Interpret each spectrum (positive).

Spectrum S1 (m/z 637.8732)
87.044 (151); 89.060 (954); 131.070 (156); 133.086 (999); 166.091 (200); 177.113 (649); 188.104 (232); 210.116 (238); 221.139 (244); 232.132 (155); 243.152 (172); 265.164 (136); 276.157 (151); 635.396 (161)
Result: By mass alone: 89.060 C4H9O2+, 87.044 C4H7O2+. Commonly read as 89.060 (polyethylene glycol unit), though other structures fit. No formula scored well. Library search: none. tR 218 s.

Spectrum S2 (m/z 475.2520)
89.060 (150) [C4H9O2+]; 124.083 (51); 133.085 (175); 144.077 (51); 146.092 (37); 155.099 (53); 166.091 (74); 177.113 (129); 188.104 (62); 210.118 (52); 221.138 (53) [C10H21O5+]; 232.131 (31); 254.143 (30); 475.251 (999) [C21H40NaO10+ precursor]
Result: Likely formula C21H40O10 ([M+Na]+, ion C21H40NaO10+). Another ion of the same compound would help confirm this. tR 223 s.

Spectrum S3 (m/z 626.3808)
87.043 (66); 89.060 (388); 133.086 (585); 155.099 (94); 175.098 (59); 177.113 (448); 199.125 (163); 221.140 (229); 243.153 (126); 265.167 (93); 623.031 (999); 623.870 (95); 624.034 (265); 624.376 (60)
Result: By mass alone: 89.060 C4H9O2+, 87.043 C4H7O2+. Commonly read as 89.060 (polyethylene glycol unit), though other structures fit. No formula scored well. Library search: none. tR 218 s.

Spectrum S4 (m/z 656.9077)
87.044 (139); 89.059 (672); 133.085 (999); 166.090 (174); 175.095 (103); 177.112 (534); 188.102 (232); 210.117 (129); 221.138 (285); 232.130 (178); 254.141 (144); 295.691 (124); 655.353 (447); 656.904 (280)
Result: By mass alone: 89.059 C4H9O2+, 87.044 C4H7O2+. Commonly read as 89.059 (polyethylene glycol unit), though other structures fit. No formula scored well. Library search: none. tR 219 s.

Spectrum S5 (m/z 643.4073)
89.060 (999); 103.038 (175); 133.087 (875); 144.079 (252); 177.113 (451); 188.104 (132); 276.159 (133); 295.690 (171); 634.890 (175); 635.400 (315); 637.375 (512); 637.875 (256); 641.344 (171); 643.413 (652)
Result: By mass alone: 103.038 C4H7O3+, 89.060 C4H9O2+. Commonly read as 89.060 (polyethylene glycol unit), though other structures fit. No formula scored well. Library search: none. tR 218 s.

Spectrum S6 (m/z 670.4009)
89.060 (985) [C4H9O2+]; 124.080 (186); 133.085 (827); 155.100 (163); 175.095 (102) [C8H15O4+]; 177.113 (999); 199.126 (370); 221.137 (443) [C10H21O5+]; 265.166 (230) [C12H25O6+]; 309.192 (111) [C14H29O7+]; 659.388 (169); 659.876 (102); 667.901 (290); 668.398 (399)
Result: Best ion formula, uncertain: C31H60NO14+. A better scan would help confirm this. tR 220 s.

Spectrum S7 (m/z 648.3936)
87.044 (203) [C4H7O2+]; 89.060 (855) [C4H9O2+]; 117.090 (112) [C6H13O2+]; 124.080 (136); 133.086 (999); 155.099 (197); 177.112 (898); 199.125 (257); 221.139 (493) [C10H21O5+]; 243.155 (278); 265.167 (196) [C15H23NO3+•]; 309.193 (146) [C17H27NO4+•]; 645.893 (151); 646.386 (142)
Result: Best ion formula, uncertain: C32H58NO12+. A better scan would help confirm this. tR 219 s.

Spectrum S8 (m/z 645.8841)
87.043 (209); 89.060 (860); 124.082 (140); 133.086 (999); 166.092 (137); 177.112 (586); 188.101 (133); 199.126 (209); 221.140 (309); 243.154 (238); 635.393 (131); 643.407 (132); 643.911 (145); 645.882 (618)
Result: By mass alone: 89.060 C4H9O2+, 87.043 C4H7O2+. Commonly read as 89.060 (polyethylene glycol unit), though other structures fit. No formula scored well. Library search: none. tR 219 s.

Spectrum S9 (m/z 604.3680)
87.043 (94) [C4H7O2+]; 89.060 (714) [C4H9O2+]; 124.081 (72); 133.086 (999); 155.099 (181); 175.097 (92) [C8H15O4+]; 177.112 (625); 199.125 (232); 221.139 (447) [C10H21O5+]; 243.152 (153); 265.166 (184) [C15H23NO3+•]; 309.190 (73) [C14H29O7+]; 593.344 (68); 602.363 (82)
Result: Best ion formula, uncertain: C30H54NO11+. A better scan would help confirm this. tR 216 s.

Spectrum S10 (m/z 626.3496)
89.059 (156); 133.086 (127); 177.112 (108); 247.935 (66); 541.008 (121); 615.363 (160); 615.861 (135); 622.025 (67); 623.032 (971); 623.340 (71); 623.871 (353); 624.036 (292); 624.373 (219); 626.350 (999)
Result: Best ion formula, uncertain: C30H53NNaO11+. Another ion of the same compound would help confirm this. Some main peaks are unassigned, so the spectrum may be mixed. tR 216 s.

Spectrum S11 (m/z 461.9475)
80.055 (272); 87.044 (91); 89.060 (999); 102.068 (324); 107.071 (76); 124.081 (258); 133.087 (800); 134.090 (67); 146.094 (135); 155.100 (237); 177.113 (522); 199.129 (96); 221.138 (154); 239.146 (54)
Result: By mass alone: 107.071 C4H11O3+, 89.060 C4H9O2+, 87.044 C4H7O2+. Commonly read as 89.060 (polyethylene glycol unit), though other structures fit. No formula scored well. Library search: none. tR 222 s.

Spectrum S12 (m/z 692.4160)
80.054 (92); 87.044 (126) [C4H7O2+]; 89.060 (465); 133.086 (999); 155.099 (228); 177.113 (426); 199.127 (315); 221.139 (265); 243.152 (184); 265.163 (213); 309.192 (109) [C15H25N4O3+]; 689.907 (295); 690.417 (259); 690.911 (115)
Result: Best ion formula, uncertain: C42H54N5O4+. A better scan would help confirm this. tR 222 s.

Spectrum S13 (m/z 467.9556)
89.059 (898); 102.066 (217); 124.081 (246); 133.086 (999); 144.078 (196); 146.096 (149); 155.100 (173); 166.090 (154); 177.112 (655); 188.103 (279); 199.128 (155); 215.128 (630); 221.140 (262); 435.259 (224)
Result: By mass alone: 146.096 C10H12N+, 89.059 C4H9O2+. Commonly read as 89.059 (polyethylene glycol unit), though other structures fit. No formula scored well. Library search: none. tR 222 s.

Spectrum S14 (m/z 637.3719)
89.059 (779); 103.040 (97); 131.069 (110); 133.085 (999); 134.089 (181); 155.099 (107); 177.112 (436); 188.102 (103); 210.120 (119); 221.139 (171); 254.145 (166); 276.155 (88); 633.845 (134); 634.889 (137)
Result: By mass alone: 103.040 C4H7O3+, 89.059 C4H9O2+. Commonly read as 89.059 (polyethylene glycol unit), though other structures fit. No formula scored well. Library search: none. tR 219 s.

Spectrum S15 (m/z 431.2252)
80.054 (61); 87.044 (37) [C4H7O2+]; 89.060 (228) [C4H9O2+]; 102.068 (93); 107.067 (31); 111.073 (32); 124.080 (74); 133.086 (262); 155.098 (72); 175.097 (29) [C8H15O4+]; 177.113 (171); 199.128 (22); 221.139 (26) [C10H21O5+]; 431.225 (999) [C19H36NaO9+ precursor]
Result: Likely formula C19H36O9 ([M+Na]+, ion C19H36NaO9+). Another ion of the same compound would help confirm this. tR 220 s.

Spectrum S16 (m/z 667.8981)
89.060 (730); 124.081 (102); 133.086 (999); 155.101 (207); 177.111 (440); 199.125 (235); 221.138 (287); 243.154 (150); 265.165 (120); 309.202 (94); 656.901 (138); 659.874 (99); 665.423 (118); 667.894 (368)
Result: By mass alone: 89.060 C4H9O2+. Commonly read as 89.060 (polyethylene glycol unit), though other structures fit. No formula scored well. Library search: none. tR 220 s.

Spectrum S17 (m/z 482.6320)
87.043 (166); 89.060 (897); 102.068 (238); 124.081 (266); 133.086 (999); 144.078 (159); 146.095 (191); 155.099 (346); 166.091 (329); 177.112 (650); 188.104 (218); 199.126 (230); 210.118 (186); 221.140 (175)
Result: By mass alone: 89.060 C4H9O2+, 87.043 C4H7O2+. Commonly read as 89.060 (polyethylene glycol unit), though other structures fit. No formula scored well. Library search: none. tR 224 s.

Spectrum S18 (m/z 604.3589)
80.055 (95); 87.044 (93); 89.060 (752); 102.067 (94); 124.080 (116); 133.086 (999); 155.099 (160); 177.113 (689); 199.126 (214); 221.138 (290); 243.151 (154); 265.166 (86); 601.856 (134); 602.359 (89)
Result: By mass alone: 89.060 C4H9O2+, 87.044 C4H7O2+. Commonly read as 89.060 (polyethylene glycol unit), though other structures fit. No formula scored well. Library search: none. tR 215 s.

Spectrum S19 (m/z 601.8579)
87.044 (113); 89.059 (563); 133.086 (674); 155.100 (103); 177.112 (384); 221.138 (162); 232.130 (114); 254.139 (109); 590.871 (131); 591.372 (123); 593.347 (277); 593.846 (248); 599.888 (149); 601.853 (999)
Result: By mass alone: 89.059 C4H9O2+, 87.044 C4H7O2+. Commonly read as 89.059 (polyethylene glycol unit), though other structures fit. No formula scored well. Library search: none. tR 214 s.

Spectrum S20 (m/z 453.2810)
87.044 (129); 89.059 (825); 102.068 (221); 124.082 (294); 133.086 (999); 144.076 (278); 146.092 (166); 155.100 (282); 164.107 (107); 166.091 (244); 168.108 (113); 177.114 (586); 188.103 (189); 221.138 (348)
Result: By mass alone: 144.076 C5H10N3O2+, 89.059 C4H9O2+, 87.044 C4H7O2+. Commonly read as 89.059 (polyethylene glycol unit), though other structures fit. No formula scored well. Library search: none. tR 221 s.

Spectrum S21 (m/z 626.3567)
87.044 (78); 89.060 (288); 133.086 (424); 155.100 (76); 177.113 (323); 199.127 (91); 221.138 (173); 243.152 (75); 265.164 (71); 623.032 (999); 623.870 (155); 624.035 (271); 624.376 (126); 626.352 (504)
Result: Best ion formula, uncertain: C29H56NO11S+. This spectrum alone may not be enough to confirm it. tR 217 s.

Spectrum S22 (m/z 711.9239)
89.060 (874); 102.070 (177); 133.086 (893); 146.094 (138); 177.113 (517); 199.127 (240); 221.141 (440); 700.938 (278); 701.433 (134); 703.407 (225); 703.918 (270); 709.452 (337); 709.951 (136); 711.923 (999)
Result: By mass alone: 89.060 C4H9O2+. Commonly read as 89.060 (polyethylene glycol unit), though other structures fit. No formula scored well. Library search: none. tR 223 s.

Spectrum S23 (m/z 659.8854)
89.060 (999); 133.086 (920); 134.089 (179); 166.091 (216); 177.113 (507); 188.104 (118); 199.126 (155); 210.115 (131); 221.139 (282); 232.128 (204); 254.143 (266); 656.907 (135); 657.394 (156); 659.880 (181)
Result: By mass alone: 89.060 C4H9O2+. Commonly read as 89.060 (polyethylene glycol unit), though other structures fit. No formula scored well. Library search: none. tR 220 s.

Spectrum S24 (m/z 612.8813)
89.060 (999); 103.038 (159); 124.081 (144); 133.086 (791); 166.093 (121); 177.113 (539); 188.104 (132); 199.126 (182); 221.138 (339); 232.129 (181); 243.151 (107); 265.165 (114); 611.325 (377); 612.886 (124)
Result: By mass alone: 89.060 C4H9O2+. Commonly read as 89.060 (polyethylene glycol unit), though other structures fit. No formula scored well. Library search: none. tR 217 s.

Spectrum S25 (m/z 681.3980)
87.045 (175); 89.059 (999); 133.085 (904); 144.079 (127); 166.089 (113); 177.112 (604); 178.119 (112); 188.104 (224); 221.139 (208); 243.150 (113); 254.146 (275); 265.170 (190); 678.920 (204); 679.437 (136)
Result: By mass alone: 89.059 C4H9O2+, 87.045 C4H7O2+. Commonly read as 89.059 (polyethylene glycol unit), though other structures fit. No formula scored well. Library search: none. tR 221 s.

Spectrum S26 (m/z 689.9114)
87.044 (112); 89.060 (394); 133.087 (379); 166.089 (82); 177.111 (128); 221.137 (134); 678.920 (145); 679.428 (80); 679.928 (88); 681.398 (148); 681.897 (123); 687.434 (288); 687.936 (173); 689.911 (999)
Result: By mass alone: 89.060 C4H9O2+, 87.044 C4H7O2+. Commonly read as 89.060 (polyethylene glycol unit), though other structures fit. No formula scored well. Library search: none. tR 221 s.

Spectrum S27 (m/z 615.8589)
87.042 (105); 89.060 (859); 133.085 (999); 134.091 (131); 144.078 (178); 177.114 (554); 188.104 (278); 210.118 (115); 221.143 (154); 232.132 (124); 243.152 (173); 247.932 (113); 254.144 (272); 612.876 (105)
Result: By mass alone: 89.060 C4H9O2+. Commonly read as 89.060 (polyethylene glycol unit), though other structures fit. No formula scored well. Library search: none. tR 217 s.

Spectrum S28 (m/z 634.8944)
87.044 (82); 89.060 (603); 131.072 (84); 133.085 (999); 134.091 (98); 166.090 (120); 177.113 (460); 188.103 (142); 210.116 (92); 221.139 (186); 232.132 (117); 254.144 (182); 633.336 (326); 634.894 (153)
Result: By mass alone: 89.060 C4H9O2+, 87.044 C4H7O2+. Commonly read as 89.060 (polyethylene glycol unit), though other structures fit. No formula scored well. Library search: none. tR 218 s.

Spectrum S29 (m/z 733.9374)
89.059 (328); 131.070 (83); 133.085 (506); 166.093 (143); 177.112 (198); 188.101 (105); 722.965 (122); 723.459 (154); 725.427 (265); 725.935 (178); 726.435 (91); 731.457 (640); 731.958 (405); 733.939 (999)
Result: By mass alone: 131.070 C6H11O3+, 89.059 C4H9O2+. Commonly read as 89.059 (polyethylene glycol unit), though other structures fit. No formula scored well. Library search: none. tR 224 s.

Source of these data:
Organism: Homo sapiens
Acquired on: maXis
Study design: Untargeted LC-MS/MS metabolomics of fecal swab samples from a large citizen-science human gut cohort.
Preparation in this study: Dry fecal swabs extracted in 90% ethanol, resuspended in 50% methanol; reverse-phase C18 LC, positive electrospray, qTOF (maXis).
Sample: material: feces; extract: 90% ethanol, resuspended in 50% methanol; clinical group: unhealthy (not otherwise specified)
Study: AmericanGut3K dataset
